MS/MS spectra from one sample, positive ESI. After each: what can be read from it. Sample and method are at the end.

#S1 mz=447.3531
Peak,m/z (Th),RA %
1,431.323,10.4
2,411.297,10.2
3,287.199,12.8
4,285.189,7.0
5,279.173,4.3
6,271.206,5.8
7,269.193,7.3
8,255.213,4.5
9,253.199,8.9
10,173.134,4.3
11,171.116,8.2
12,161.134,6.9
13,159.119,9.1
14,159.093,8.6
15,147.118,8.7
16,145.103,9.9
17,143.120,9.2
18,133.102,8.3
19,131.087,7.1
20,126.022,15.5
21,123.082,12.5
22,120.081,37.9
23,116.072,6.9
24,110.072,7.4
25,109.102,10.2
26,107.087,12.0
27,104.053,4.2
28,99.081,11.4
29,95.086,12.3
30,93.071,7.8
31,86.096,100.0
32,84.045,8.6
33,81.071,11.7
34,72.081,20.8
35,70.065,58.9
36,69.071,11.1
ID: Low-mass fragments fit 133.102 C10H13+, 131.087 C10H11+, 120.081 C8H10N+, 116.072 C5H10NO2+, 109.102 C8H13+, 107.087 C8H11+, 99.081 C6H11O+, 95.086 C7H11+, 93.071 C7H9+, 86.096 C5H12N+, 84.045 C4H6NO+, 81.071 C6H9+, 72.081 C4H10N+, 70.065 C4H8N+, 69.071 C5H9+. Often a marker: 120.081 (phenylalanine immonium), 86.096 (leucine or isoleucine immonium), 70.065 (proline immonium); isomers are possible. Observed at 182 s.

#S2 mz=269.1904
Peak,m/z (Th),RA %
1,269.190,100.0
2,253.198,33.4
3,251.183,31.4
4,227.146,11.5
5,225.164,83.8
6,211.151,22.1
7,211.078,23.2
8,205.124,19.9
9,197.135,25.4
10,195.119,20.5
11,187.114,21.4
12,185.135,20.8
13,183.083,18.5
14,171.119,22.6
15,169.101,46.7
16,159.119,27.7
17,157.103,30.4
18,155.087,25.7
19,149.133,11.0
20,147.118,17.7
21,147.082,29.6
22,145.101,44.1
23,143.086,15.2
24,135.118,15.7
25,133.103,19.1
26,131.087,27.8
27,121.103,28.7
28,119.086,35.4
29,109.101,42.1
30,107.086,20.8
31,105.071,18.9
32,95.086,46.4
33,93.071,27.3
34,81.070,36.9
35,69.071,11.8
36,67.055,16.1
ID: Low-mass fragments fit 169.101 C13H13+, 149.133 C11H17+, 147.118 C11H15+, 145.101 C11H13+, 143.086 C11H11+, 135.118 C10H15+, 119.086 C9H11+, 109.101 C8H13+, 107.086 C8H11+, 105.071 C8H9+, 95.086 C7H11+, 93.071 C7H9+, 81.070 C6H9+, 69.071 C5H9+, 67.055 C5H7+. Observed at 182 s.

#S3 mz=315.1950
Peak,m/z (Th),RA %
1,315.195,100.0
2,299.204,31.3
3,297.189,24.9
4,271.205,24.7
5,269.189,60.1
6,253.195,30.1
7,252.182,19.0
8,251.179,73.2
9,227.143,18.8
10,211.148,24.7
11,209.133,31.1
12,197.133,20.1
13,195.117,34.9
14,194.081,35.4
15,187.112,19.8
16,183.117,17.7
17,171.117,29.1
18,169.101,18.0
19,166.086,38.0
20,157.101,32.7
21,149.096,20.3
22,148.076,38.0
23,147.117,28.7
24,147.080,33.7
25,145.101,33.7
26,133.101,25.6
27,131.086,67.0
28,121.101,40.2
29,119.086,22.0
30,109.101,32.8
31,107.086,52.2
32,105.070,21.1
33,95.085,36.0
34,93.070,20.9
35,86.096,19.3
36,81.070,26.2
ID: Mass differences fit CO2 to 271.205, CH2O2 to 269.189, CH2O2 + H2O to 251.179. Low-mass fragments fit 171.117 C13H15+, 169.101 C13H13+, 157.101 C12H13+, 147.117 C11H15+, 145.101 C11H13+, 133.101 C10H13+, 131.086 C10H11+, 121.101 C9H13+, 119.086 C9H11+, 109.101 C8H13+, 107.086 C8H11+, 105.070 C8H9+, 95.085 C7H11+, 93.070 C7H9+, 86.096 C5H12N+, 81.070 C6H9+. Often a marker: 86.096 (leucine or isoleucine immonium); isomers are possible. Observed at 185 s.

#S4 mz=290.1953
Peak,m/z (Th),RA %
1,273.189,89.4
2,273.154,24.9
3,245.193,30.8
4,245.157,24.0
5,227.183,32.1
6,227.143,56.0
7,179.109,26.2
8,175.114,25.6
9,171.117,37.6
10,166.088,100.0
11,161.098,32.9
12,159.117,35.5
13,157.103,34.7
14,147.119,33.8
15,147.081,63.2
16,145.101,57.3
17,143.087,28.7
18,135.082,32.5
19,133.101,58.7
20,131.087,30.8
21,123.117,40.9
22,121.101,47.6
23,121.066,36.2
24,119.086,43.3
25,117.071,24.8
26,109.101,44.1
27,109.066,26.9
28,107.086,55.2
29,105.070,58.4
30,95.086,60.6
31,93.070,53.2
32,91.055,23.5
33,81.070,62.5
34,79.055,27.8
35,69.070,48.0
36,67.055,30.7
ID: Ion formula probably C14H28NO5+. This scan alone may not settle the call. (p = 0.86). Observed at 185 s.
Fragment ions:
- 67.055 C5H7+
- 69.070 C5H9+
- 79.055 C6H7+
- 81.070 C6H9+
- 91.055 C7H7+
- 93.070 C7H9+
- 95.086 C7H11+
- 105.070 C8H9+
- 107.086 C8H11+
- 109.066 C7H9O+
- 109.101 C8H13+
- 119.086 C9H11+
- 121.066 C8H9O+
- 121.101 C9H13+
- 123.117 C9H15+
- 133.101 C10H13+
- 145.101 C11H13+
- 147.081 C10H11O+
- 159.117 C12H15+
- 171.117 C13H15+

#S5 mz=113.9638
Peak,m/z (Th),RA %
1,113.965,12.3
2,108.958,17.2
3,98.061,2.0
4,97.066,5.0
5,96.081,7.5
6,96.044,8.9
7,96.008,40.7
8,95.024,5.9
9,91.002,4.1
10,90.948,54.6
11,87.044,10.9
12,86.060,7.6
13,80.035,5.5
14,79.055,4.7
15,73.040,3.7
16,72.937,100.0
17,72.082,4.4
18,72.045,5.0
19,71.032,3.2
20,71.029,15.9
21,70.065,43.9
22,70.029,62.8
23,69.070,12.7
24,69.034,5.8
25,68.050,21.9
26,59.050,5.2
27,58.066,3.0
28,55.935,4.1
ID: Probably not a sample metabolite as such: iron adduct ion, FeC2H4NO+. (p = 0.97). Observed at 187 s.

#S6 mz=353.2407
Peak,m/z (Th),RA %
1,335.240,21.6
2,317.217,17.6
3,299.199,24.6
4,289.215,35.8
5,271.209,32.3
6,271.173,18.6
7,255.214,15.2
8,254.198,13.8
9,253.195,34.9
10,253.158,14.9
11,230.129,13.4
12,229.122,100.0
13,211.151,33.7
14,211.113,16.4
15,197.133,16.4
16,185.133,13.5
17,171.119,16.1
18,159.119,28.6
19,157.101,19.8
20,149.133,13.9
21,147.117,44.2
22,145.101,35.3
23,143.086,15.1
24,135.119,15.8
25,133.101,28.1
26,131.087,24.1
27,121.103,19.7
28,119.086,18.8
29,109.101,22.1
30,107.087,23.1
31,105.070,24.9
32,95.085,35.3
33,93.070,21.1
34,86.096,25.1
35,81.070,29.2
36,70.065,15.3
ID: Low-mass fragments fit 149.133 C11H17+, 147.117 C11H15+, 145.101 C11H13+, 143.086 C11H11+, 133.101 C10H13+, 119.086 C9H11+, 109.101 C8H13+, 107.087 C8H11+, 105.070 C8H9+, 95.085 C7H11+, 93.070 C7H9+, 86.096 C5H12N+, 81.070 C6H9+, 70.065 C4H8N+. Often a marker: 86.096 (leucine or isoleucine immonium), 70.065 (proline immonium); isomers are possible. Observed at 188 s.

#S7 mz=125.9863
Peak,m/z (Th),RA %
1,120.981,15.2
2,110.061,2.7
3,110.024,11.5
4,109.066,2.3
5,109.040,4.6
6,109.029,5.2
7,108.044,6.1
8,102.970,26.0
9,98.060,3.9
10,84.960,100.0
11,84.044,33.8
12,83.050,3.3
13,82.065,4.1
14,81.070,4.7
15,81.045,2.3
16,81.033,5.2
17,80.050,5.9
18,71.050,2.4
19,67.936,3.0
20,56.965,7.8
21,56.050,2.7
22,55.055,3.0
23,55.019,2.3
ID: Probably not a sample metabolite as such: calcium adduct ion, CaC3H4NO2+. (p = 0.65). Observed at 188 s.

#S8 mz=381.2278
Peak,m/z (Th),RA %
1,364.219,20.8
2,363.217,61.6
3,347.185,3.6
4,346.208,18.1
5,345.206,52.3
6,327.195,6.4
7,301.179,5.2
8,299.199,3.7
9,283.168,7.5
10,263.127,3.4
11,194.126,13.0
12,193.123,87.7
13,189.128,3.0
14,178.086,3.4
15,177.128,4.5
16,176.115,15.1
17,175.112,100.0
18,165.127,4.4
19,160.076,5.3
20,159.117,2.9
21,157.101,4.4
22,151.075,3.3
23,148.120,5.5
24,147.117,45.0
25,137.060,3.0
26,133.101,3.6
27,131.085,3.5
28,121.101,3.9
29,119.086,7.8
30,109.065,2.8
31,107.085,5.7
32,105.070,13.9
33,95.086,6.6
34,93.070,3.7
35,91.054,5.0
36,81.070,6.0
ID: Likely formula C21H32O6 ([M+H]+, ion C21H33O6+). (p = 0.75). Observed at 189 s.
Fragment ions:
- 81.070 C6H9+
- 91.054 C7H7+
- 95.086 C7H11+
- 105.070 C8H9+
- 107.085 C8H11+
- 119.086 C9H11+
- 147.117 C11H15+
- 157.101 C12H13+
- 165.127 C11H17O+
- 175.112 C12H15O+
- 177.128 C12H17O+
- 193.123 C12H17O2+
- 283.168 C19H23O2+
- 301.179 C19H25O3+
- 327.195 C21H27O3+
- 345.206 C21H29O4+
- 363.217 C21H31O5+

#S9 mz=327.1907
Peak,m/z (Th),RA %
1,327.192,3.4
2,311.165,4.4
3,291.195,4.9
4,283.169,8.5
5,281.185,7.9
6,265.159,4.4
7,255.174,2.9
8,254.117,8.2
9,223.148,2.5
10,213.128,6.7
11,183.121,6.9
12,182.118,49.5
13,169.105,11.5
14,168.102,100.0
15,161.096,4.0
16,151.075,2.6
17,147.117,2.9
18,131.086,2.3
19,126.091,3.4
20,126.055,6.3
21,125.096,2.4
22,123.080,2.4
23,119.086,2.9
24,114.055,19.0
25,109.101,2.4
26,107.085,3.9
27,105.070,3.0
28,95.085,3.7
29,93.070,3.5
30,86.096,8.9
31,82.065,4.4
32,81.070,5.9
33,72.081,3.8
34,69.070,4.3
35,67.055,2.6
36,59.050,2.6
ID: Likely formula C16H26N2O5 ([M+H]+, ion C16H27N2O5+). (p = 0.71). Observed at 189 s.
Fragment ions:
- 69.070 C5H9+
- 81.070 C6H9+
- 82.065 C5H8N+
- 86.096 C5H12N+
- 114.055 C5H8NO2+
- 126.055 C6H8NO2+
- 168.102 C9H14NO2+
- 182.118 C10H16NO2+
- 213.128 C15H17O+
- 281.185 C15H25N2O3+
- 327.192 precursor

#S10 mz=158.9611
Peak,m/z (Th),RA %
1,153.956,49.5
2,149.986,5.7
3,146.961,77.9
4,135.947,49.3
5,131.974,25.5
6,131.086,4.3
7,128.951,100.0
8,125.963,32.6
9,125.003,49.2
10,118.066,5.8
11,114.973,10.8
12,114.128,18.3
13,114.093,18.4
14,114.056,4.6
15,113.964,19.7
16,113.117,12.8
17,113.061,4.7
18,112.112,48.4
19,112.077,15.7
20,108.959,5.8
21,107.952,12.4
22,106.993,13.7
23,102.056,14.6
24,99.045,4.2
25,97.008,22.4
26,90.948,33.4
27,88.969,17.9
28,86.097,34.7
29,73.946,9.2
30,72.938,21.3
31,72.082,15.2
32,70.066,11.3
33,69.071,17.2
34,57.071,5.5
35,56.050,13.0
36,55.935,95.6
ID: Likely inorganic or metal-containing ion. (p = 0.80). Observed at 189 s.

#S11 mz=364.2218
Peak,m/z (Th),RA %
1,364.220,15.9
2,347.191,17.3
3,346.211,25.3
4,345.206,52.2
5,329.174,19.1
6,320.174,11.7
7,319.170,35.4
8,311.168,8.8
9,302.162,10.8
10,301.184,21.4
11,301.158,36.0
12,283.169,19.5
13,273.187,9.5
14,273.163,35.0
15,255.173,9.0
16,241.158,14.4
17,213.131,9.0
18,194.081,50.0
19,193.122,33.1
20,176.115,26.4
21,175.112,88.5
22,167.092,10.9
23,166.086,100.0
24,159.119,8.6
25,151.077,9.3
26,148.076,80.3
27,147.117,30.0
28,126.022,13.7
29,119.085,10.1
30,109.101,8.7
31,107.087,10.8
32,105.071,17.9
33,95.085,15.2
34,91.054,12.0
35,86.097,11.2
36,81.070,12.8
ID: Ion formula probably C19H30N3O4+. This scan alone may not settle the call. (p = 0.83). Observed at 190 s.
Fragment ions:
- 81.070 C6H9+
- 86.097 C5H12N+
- 91.054 C7H7+
- 95.085 C7H11+
- 105.071 C8H9+
- 107.087 C8H11+
- 109.101 C8H13+
- 119.085 C9H11+
- 147.117 C11H15+
- 148.076 C9H10NO+
- 166.086 C9H12NO2+
- 175.112 C12H15O+
- 193.122 C12H17O2+
- 194.081 C10H12NO3+
- 241.158 C17H21O+
- 255.173 C18H23O+
- 273.187 C18H25O2+
- 364.220 precursor

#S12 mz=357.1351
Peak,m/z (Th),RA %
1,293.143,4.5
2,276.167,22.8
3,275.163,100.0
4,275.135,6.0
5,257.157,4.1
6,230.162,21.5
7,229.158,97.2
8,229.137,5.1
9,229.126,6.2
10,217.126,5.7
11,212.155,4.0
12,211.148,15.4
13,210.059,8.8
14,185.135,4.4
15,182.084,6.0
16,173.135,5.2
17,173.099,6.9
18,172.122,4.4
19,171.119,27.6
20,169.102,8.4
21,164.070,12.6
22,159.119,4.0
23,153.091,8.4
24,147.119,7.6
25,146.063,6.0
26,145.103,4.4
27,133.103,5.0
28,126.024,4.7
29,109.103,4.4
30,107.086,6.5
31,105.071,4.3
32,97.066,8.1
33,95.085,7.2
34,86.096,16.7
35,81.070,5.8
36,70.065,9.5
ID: Low-mass fragments fit 169.102 C13H13+, 107.086 C8H11+, 97.066 C6H9O+, 95.085 C7H11+, 86.096 C5H12N+, 81.070 C6H9+, 70.065 C4H8N+. Often a marker: 86.096 (leucine or isoleucine immonium); isomers are possible. Observed at 190 s.

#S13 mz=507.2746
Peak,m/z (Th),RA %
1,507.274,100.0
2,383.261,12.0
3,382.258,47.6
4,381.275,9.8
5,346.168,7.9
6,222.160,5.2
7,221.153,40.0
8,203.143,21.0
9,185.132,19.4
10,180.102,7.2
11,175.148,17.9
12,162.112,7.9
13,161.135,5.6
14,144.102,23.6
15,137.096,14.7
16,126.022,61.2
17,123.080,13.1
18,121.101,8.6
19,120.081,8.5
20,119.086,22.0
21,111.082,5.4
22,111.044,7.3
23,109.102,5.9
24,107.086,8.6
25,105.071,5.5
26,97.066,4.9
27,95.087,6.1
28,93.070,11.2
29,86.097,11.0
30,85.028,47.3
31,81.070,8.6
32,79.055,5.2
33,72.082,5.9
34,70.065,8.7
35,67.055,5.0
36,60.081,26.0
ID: Likely formula C23H42N2O8S ([M+H]+, ion C23H43N2O8S+). (p = 0.78). Observed at 190 s.
Fragment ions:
- 60.081 C3H10N+
- 67.055 C5H7+
- 70.065 C4H8N+
- 72.082 C4H10N+
- 79.055 C6H7+
- 81.070 C6H9+
- 85.028 C4H5O2+
- 86.097 C5H12N+
- 93.070 C7H9+
- 95.087 C7H11+
- 97.066 C6H9O+
- 105.071 C8H9+
- 107.086 C8H11+
- 109.102 C8H13+
- 111.044 C6H7O2+
- 111.082 C7H11O+
- 119.086 C9H11+
- 120.081 C8H10N+
- 121.101 C9H13+
- 123.080 C8H11O+
- 126.022 C2H8NO3S+
- 137.096 C9H13O+
- 144.102 C7H14NO2+
- 162.112 C7H16NO3+
- 175.148 C13H19+
- 180.102 C10H14NO2+
- 185.132 C14H17+
- 203.143 C14H19O+
- 221.153 C14H21O2+
- 346.168 C16H28NO5S+
- 382.258 C21H36NO5+
- 507.274 precursor
Structure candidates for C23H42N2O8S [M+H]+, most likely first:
- C[N+](C)(C)CC(CC(=O)[O-])OC(=O)CCCCCCCC=CCCCC(=O)NCCS(=O)(=O)O (in silico) 11%
- not listed 89%

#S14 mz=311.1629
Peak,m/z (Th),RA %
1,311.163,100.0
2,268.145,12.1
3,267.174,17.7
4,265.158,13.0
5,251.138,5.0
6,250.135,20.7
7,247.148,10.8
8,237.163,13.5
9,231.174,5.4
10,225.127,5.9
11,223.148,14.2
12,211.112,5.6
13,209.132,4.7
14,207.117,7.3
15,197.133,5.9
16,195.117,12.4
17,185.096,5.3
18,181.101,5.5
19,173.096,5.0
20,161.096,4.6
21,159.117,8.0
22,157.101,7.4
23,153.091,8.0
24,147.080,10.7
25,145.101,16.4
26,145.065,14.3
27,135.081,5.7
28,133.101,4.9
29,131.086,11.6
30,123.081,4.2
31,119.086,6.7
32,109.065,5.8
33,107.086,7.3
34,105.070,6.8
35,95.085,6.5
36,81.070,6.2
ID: Ion formula probably C20H23O3+. This scan alone may not settle the call. (p = 0.67). Observed at 190 s.
Fragment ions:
- 81.070 C6H9+
- 95.085 C7H11+
- 105.070 C8H9+
- 107.086 C8H11+
- 109.065 C7H9O+
- 119.086 C9H11+
- 123.081 C8H11O+
- 131.086 C10H11+
- 133.101 C10H13+
- 135.081 C9H11O+
- 145.065 C10H9O+
- 145.101 C11H13+
- 147.080 C10H11O+
- 153.091 C9H13O2+
- 157.101 C12H13+
- 159.117 C12H15+
- 161.096 C11H13O+
- 173.096 C12H13O+
- 181.101 C14H13+
- 185.096 C13H13O+
- 195.117 C15H15+
- 197.133 C15H17+
- 207.117 C16H15+
- 209.132 C16H17+
- 211.112 C15H15O+
- 223.148 C17H19+
- 225.127 C16H17O+
- 237.163 C18H21+
- 247.148 C19H19+
- 265.158 C19H21O+
- 267.174 C19H23O+
- 311.163 precursor

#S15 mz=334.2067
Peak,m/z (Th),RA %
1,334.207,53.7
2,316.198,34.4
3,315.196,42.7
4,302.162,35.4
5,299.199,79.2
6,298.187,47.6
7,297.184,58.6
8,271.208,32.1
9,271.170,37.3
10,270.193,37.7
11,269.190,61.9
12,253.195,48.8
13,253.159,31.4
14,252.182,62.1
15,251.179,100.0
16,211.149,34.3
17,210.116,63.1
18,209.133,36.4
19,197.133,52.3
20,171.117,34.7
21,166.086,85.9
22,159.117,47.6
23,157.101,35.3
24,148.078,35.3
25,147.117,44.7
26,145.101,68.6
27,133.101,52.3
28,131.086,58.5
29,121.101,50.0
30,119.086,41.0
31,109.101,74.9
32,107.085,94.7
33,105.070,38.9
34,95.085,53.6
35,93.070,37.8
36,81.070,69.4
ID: Ion formula probably C20H29O4+. What was isolated is the M+1 isotope of that ion. (p = 0.74). Observed at 191 s.

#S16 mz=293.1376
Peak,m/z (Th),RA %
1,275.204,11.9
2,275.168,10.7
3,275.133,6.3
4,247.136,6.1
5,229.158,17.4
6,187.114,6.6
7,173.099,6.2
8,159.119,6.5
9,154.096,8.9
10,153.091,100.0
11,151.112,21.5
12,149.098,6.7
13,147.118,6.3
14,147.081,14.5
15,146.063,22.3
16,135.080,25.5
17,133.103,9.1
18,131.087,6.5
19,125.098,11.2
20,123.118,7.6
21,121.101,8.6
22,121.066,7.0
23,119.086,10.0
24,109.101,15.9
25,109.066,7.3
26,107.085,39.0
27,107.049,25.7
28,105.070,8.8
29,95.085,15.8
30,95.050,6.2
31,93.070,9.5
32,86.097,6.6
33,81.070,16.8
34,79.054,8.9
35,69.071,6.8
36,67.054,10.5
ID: Likely formula C16H20O5 ([M+H]+, ion C16H21O5+). (p = 0.71). Observed at 192 s.
Fragment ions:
- 67.054 C5H7+
- 69.071 C5H9+
- 79.054 C6H7+
- 81.070 C6H9+
- 93.070 C7H9+
- 95.050 C6H7O+
- 95.085 C7H11+
- 105.070 C8H9+
- 107.049 C7H7O+
- 107.085 C8H11+
- 109.066 C7H9O+
- 109.101 C8H13+
- 119.086 C9H11+
- 121.066 C8H9O+
- 121.101 C9H13+
- 123.118 C9H15+
- 135.080 C9H11O+
- 147.081 C10H11O+
- 151.112 C10H15O+
- 153.091 C9H13O2+

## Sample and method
Species: Mus musculus
MS platform: Q-Exactive
Preparation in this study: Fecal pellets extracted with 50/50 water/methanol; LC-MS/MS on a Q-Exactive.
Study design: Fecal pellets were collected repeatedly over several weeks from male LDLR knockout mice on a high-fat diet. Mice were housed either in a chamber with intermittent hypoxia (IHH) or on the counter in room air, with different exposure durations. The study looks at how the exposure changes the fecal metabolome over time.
Cage: 1
Treatment: intermittent hypoxia (IHH)
Latitude and longitude as deposited: 32.84 N, 117.26 W
Material: feces
Medium: high-fat diet
Time: collection 14
Genotype: LDLR knockout
Dose: 8 weeks
Extract: 50/50 water/methanol
Setting: In chamber
Project: Mouse Fecal Metabolites
